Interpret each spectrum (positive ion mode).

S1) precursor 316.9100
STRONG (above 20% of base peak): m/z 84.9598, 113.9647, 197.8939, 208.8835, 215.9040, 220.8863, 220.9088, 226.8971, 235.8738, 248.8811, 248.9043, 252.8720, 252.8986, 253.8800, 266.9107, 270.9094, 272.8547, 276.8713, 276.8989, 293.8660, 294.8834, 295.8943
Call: Reads as inorganic or metal-containing ion. (p = 0.80). Retention 472 s.

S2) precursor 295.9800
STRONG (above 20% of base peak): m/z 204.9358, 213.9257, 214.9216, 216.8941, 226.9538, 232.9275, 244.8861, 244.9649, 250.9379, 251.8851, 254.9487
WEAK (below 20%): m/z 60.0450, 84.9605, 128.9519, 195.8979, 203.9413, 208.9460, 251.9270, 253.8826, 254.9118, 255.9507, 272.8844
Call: Reads as inorganic or metal-containing ion. (p = 0.80). Retention 476 s.

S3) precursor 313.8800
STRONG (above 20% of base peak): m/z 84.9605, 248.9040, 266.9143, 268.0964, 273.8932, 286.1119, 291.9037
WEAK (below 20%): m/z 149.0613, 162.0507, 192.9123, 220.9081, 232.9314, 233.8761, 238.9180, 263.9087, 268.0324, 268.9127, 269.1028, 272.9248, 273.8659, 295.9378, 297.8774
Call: Reads as inorganic or metal-containing ion. (p = 0.80). Retention 493 s.

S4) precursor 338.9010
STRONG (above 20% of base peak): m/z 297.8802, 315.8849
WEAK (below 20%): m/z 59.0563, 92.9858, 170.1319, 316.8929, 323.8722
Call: Reads as inorganic or metal-containing ion. (p = 0.80). Retention 501 s.

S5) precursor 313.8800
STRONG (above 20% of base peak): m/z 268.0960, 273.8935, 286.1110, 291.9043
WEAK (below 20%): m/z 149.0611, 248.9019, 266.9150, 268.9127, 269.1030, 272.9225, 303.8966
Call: Reads as inorganic or metal-containing ion. A better scan would help confirm this. (p = 0.78). Retention 525 s.

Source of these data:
MS platform: Q Exactive
Method: C18 RP-UHPLC, positive mode, Q Exactive
Run type: blank
Data set: ONR HumanStudy
Keywords: Sleep
Accession: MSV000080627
